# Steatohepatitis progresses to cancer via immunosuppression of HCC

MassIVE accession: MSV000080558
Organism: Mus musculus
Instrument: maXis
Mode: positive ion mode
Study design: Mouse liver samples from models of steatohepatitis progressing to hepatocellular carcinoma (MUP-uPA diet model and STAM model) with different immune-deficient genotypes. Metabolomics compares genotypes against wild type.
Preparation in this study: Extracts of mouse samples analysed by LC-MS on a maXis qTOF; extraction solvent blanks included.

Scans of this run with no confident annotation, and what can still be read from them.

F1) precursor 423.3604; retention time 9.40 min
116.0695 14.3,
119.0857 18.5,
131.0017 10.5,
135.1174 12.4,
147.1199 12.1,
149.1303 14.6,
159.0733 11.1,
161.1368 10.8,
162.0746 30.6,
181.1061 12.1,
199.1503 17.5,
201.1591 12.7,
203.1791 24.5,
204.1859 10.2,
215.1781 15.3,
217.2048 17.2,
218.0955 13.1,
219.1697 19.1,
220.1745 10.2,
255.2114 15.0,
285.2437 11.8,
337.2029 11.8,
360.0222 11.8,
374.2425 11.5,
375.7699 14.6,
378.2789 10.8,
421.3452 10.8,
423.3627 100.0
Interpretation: Ion formula probably C30H47O+. This scan alone may not settle the call. Much of the strong signal is not assigned to this ion.

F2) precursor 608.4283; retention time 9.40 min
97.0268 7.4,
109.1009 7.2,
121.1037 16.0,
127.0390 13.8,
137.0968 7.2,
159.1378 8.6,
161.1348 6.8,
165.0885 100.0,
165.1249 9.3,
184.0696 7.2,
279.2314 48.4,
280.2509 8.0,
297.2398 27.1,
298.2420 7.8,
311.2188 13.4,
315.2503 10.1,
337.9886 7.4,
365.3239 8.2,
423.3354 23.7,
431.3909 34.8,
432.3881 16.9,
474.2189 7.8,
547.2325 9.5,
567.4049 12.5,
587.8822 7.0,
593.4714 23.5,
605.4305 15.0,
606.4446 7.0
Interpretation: Ion formula probably C38H58NO5+. This ion alone may not settle the call. (p = 0.85)

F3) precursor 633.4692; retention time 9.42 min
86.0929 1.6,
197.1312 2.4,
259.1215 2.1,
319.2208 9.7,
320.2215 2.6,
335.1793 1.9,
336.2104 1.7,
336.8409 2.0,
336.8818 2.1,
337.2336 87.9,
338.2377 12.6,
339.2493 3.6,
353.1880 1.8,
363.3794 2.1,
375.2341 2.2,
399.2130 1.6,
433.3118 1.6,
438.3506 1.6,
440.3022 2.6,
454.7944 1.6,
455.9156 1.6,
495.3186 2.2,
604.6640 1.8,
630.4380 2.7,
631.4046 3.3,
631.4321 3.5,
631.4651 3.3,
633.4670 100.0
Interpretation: Ion formula probably C36H66NaO7+. (p = 0.71).
Candidates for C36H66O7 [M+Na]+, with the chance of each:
  CCCCCC=CCC(O)C(O)CCCCCCCC(=O)OC(CCCCCCCC(=O)O)C(O)CC=CCCCCC (in silico) 6%
  CCCCCC=CCC(O)C(O)CCCCCCCC(=O)OC(CC=CCCCCC)C(O)CCCCCCCC(=O)O (in silico) 3%
  CCCCCCC(O)CC=CCCCCCCC(O)C(=O)OC(CCCCCCC=CCC(O)CCCCCC)C(=O)O (in silico) 3%
  other 88%

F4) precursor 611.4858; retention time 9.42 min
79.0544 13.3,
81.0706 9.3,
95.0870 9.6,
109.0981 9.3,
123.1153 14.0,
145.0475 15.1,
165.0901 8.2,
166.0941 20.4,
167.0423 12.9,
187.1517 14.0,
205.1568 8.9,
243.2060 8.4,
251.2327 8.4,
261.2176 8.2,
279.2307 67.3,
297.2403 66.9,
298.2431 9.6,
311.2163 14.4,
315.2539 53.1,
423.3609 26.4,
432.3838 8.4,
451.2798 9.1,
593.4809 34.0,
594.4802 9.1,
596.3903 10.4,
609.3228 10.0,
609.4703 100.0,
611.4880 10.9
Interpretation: Ion formula probably C36H67O7+. This scan alone may not settle the call. (p = 0.76).
Candidates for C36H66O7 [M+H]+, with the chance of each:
  CCCCCCCCCCCCC(O)C1CCC(C(O)CCC(O)CCCCCCCCC(O)CC2=CC(C)OC2=O)O1 7%
  CCCCCCCCCCCOCC1CCC(O)C(OCCCCCCCCCCCCC(O)CC2=CC(C)OC2=O)O1 3%
  other 90%

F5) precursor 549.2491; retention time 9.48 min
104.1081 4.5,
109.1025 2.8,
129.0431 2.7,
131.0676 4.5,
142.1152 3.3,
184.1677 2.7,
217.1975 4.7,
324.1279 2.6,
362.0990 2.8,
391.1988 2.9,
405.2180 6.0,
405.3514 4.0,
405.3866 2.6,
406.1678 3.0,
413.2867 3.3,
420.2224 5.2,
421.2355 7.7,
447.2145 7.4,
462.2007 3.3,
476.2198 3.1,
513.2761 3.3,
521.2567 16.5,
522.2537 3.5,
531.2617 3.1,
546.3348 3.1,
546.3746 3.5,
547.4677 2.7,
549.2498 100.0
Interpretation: Losses from the precursor: CO to 521.2567, HCl to 513.2761. Fragments with one fitting formula: 104.1081 C5H14NO+. Possible markers: 104.1081 (choline). No confident formula. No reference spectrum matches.

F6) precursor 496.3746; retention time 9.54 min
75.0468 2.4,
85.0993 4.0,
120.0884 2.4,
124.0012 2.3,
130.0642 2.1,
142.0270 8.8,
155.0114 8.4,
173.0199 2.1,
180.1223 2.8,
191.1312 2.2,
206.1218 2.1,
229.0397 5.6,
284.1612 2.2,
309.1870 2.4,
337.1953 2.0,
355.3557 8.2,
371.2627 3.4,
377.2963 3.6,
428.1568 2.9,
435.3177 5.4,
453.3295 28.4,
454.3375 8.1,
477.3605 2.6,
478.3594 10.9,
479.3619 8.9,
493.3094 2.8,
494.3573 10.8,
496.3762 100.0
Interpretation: Losses from the precursor: C2H8NO4P to 355.3557. Ion formula probably C25H55NO6P+. This scan alone may not settle the call. (p = 0.78)

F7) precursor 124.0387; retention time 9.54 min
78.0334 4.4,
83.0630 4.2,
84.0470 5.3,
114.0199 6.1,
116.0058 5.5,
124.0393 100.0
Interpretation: Losses from the precursor: CH2O2 to 78.0334. C6H6NO2+; most likely C6H5NO2 as [M+H]+. No structure assigned.

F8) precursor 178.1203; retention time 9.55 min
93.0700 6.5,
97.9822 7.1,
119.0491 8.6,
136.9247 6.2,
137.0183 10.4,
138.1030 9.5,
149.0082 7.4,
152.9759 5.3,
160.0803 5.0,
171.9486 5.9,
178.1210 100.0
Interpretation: Ion formula C11H16NO+; adduct and structure open. This scan alone may not settle the call.

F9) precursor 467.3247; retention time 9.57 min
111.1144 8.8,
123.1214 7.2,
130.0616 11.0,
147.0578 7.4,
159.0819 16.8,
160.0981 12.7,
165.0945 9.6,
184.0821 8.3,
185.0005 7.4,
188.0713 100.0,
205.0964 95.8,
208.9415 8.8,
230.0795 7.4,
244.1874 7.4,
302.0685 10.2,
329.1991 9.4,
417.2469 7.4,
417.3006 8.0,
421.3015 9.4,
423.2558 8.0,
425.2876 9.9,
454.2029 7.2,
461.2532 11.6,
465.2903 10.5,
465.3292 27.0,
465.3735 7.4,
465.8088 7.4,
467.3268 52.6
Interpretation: A weak lead: FA 18:2 amide of tryptophan, C29H42N2O3, [M+H]+. (p = 0.58)

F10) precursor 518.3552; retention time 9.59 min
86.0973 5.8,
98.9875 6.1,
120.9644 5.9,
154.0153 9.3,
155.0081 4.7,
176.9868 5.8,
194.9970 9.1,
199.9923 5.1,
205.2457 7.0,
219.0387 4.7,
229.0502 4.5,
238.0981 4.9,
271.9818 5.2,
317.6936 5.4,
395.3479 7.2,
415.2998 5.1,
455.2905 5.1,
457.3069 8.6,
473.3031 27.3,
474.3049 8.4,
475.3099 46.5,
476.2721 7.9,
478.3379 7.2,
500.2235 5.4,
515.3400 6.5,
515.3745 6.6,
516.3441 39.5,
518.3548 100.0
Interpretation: Ion formula probably C25H54NNaO6P+. This ion alone may not settle the call.

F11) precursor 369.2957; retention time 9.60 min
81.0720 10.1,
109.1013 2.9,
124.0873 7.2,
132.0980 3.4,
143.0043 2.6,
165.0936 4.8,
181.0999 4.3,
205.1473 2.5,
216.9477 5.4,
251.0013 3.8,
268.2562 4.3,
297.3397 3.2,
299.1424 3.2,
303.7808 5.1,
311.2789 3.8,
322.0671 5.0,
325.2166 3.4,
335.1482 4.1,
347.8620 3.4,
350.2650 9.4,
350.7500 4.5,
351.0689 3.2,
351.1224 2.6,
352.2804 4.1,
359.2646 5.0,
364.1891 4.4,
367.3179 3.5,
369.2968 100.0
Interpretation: Ion formula probably C22H41O4+. This scan alone may not settle the call.

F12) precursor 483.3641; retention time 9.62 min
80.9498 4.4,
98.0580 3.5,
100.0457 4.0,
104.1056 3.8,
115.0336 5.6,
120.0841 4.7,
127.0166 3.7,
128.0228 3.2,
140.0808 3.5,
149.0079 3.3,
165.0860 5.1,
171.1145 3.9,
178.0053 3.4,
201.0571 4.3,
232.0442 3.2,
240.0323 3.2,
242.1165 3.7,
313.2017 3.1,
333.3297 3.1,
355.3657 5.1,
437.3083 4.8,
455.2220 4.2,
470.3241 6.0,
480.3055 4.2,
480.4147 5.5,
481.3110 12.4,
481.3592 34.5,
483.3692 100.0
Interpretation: Fragments with one fitting formula: 104.1056 C5H14NO+. No confident formula. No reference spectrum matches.

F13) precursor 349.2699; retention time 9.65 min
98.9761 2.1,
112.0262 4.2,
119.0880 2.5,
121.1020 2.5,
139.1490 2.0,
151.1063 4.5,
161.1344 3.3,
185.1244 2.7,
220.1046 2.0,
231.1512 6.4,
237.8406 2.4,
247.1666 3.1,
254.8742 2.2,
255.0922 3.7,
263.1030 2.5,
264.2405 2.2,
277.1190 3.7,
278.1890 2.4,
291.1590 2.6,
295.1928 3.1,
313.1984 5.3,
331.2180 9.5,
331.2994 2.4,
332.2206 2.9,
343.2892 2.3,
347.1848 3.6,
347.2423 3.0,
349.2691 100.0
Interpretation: Ion formula C20H38NaO3+; adduct and structure open. This ion alone may not settle the call.

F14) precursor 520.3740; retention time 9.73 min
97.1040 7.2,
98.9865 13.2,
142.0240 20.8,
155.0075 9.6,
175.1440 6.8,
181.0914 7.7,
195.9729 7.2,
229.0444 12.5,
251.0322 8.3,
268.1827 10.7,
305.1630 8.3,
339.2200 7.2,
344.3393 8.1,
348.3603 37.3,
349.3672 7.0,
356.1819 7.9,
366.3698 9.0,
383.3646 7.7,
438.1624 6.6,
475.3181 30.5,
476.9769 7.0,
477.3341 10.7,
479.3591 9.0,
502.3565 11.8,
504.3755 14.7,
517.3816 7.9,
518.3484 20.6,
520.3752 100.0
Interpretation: Losses from the precursor: C2H7N to 475.3181. Ion formula probably C27H55NO6P+. This scan alone may not settle the call.

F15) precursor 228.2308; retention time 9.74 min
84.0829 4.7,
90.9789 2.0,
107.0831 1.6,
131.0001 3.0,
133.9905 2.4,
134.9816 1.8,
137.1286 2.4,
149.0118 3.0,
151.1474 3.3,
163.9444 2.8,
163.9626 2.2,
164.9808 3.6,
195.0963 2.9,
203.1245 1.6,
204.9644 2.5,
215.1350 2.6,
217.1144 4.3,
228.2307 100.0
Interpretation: Ion formula probably C14H30NO+. This scan alone may not settle the call.

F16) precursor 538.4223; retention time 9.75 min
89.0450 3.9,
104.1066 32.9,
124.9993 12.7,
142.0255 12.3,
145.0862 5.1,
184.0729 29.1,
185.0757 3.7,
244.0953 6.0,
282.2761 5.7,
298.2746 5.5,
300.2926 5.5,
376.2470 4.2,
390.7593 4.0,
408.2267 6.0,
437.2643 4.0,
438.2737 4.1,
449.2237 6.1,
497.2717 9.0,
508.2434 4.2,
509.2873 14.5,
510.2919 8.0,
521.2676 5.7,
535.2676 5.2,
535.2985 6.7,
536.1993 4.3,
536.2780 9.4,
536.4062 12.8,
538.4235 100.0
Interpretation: Ion formula C28H61NO6P+; adduct and structure open. This scan alone may not settle the call.

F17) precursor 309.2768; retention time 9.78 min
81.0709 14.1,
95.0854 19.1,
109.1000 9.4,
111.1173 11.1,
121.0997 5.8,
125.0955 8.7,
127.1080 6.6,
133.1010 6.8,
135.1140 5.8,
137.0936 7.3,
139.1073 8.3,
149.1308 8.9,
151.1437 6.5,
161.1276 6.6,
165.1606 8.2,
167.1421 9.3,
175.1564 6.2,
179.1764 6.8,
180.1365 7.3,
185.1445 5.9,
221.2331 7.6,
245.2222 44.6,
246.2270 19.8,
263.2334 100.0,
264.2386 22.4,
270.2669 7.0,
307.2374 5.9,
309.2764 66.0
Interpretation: Losses from the precursor: C2H6O to 263.2334. Ion formula C20H37O2+; adduct and structure open. This scan alone may not settle the call. (p = 0.95)

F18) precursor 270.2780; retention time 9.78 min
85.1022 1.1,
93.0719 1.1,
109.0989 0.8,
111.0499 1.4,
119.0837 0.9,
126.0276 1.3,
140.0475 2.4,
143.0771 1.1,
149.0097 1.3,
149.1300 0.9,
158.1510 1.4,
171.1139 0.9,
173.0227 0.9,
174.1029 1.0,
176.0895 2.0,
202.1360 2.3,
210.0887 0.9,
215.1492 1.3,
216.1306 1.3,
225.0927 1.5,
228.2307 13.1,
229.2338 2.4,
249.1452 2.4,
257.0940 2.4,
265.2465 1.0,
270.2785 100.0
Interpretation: Losses from the precursor: C3H6 to 228.2307. Ion formula C17H36NO+; adduct and structure open.

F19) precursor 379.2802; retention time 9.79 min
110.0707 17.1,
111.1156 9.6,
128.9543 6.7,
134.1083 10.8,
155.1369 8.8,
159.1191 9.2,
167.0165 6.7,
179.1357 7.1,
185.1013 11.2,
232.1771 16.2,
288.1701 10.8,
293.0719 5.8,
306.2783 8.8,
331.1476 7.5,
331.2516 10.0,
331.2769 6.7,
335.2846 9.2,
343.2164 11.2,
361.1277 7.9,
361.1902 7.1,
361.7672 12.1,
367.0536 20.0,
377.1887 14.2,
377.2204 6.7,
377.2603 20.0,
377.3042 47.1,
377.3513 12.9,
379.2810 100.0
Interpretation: Ion formula C21H40NaO4+; adduct and structure open. This ion alone may not settle the call.
